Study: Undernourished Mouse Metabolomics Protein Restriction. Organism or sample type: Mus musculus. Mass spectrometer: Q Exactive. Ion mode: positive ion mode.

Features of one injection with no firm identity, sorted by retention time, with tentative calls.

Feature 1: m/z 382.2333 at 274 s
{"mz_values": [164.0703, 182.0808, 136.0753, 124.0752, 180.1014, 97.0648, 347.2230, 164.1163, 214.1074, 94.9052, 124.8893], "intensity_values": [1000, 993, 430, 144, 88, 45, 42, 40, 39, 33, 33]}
Tentative formulas, best first: C19H32N3O5+ (score 0.78, explains 83%). If right, neutral C19H31N3O5, [M+H]+. Assuming C19H32N3O5+: assigned ions: 182.0808 C9H12NO3+, 180.1014 C10H14NO2+, 164.0703 C9H10NO2+, 136.0753 C8H10NO+, 124.0752 C7H10NO+, 97.0648 C6H9O+. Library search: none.

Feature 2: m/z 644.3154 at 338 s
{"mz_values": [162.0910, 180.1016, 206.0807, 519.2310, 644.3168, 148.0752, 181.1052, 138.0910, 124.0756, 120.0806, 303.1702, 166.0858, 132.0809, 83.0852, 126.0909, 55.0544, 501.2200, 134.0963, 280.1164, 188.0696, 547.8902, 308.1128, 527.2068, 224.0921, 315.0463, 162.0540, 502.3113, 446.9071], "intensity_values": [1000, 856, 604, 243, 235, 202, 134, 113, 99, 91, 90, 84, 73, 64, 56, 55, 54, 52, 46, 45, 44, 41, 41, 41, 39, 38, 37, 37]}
Small ions: 134.0963 C9H12N+, 132.0809 C9H10N+, 124.0756 C7H10NO+, 120.0806 C8H10N+, 83.0852 C6H11+, 55.0544 C4H7+. No formula scored well. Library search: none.

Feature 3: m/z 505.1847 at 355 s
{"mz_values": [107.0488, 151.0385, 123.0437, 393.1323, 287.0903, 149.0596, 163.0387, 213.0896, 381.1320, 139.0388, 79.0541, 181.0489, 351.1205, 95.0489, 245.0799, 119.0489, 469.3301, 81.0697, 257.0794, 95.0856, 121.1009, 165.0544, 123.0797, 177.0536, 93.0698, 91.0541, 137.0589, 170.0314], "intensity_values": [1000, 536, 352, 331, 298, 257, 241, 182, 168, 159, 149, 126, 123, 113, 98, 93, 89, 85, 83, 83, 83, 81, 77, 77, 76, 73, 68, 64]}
Tentative formulas, best first: C29H29O8+ (score 0.55, explains 97%). If right, neutral C29H28O8, [M+H]+. Assuming C29H29O8+: peaks explained: 393.1323 C23H21O6+, 381.1320 C22H21O6+, 351.1205 C21H19O5+, 287.0903 C16H15O5+, 257.0794 C15H13O4+, 245.0799 C14H13O4+, 213.0896 C14H13O2+, 181.0489 C9H9O4+, 177.0536 C10H9O3+, 165.0544 C9H9O3+, 163.0387 C9H7O3+, 151.0385 C8H7O3+, 149.0596 C9H9O2+, 139.0388 C7H7O3+, 137.0589 C8H9O2+, 123.0797 C8H11O+, 123.0437 C7H7O2+, 121.1009 C9H13+, 119.0489 C8H7O+, 107.0488 C7H7O+, 95.0856 C7H11+, 95.0489 C6H7O+, 93.0698 C7H9+, 91.0541 C7H7+, 81.0697 C6H9+, 79.0541 C6H7+. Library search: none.

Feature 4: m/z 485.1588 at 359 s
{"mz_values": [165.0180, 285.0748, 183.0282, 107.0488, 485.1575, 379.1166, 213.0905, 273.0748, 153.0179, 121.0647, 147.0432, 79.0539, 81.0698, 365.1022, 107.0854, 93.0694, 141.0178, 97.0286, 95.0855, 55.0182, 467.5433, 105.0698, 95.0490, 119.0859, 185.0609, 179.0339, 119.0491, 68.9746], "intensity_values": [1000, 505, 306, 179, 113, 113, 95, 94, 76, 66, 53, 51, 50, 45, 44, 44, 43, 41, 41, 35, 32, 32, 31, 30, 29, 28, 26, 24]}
Best ion formula, uncertain: C29H25O7+. Confidence 0.54.
Assigned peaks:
485.1575: precursor
379.1166: C22H19O6+
365.1022: C21H17O6+
285.0748: C16H13O5+
273.0748: C15H13O5+
213.0905: C14H13O2+
183.0282: C8H7O5+
165.0180: C8H5O4+
153.0179: C7H5O4+
147.0432: C9H7O2+
141.0178: C6H5O4+
121.0647: C8H9O+
107.0854: C8H11+
107.0488: C7H7O+
97.0286: C5H5O2+
95.0855: C7H11+
93.0694: C7H9+
81.0698: C6H9+
79.0539: C6H7+

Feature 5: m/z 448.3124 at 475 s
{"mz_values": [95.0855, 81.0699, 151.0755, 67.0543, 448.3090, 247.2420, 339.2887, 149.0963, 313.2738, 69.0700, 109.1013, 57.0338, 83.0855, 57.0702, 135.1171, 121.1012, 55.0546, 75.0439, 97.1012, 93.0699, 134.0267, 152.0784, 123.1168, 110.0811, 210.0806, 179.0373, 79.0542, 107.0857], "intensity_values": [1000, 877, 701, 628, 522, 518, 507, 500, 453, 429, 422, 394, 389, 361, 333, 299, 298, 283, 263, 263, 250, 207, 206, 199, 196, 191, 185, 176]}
Small ions: 149.0963 C10H13O+, 135.1171 C10H15+, 123.1168 C9H15+, 121.1012 C9H13+, 109.1013 C8H13+, 107.0857 C8H11+, 97.1012 C7H13+, 95.0855 C7H11+, 93.0699 C7H9+, 83.0855 C6H11+, 81.0699 C6H9+, 79.0542 C6H7+, 75.0439 C3H7O2+, 69.0700 C5H9+, 67.0543 C5H7+, 57.0702 C4H9+, 57.0338 C3H5O+, 55.0546 C4H7+. No formula scored well. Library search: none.

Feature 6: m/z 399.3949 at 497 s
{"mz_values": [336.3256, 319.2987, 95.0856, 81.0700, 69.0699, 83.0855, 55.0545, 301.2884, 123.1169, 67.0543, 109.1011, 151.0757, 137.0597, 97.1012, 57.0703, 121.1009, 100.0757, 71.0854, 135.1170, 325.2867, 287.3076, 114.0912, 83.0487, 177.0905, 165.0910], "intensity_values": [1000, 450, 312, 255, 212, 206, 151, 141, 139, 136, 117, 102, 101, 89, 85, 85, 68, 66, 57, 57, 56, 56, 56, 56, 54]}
Small ions: 151.0757 C9H11O2+, 135.1170 C10H15+, 123.1169 C9H15+, 121.1009 C9H13+, 114.0912 C6H12NO+, 109.1011 C8H13+, 100.0757 C5H10NO+, 97.1012 C7H13+, 95.0856 C7H11+, 83.0855 C6H11+, 81.0700 C6H9+, 71.0854 C5H11+, 69.0699 C5H9+, 67.0543 C5H7+, 57.0703 C4H9+, 55.0545 C4H7+. Tentative formulas, best first: C24H51N2O2+ (score 0.31, explains 84%). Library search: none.

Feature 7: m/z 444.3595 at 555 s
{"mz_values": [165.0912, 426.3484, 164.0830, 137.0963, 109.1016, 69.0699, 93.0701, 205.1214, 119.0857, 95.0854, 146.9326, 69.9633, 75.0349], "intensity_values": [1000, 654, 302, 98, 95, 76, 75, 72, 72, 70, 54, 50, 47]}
Neutral losses: H2O to 426.3484. Tentative formulas, best first: C25H51NO3P+ (score 0.65, explains 91%); C27H46N3O2+ (score 0.17, explains 87%). If right, neutral C25H50NO3P, [M+H]+. Assuming C25H51NO3P+: assigned ions: 119.0857 C9H11+, 109.1016 C8H13+, 95.0854 C7H11+, 93.0701 C7H9+, 69.0699 C5H9+. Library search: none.
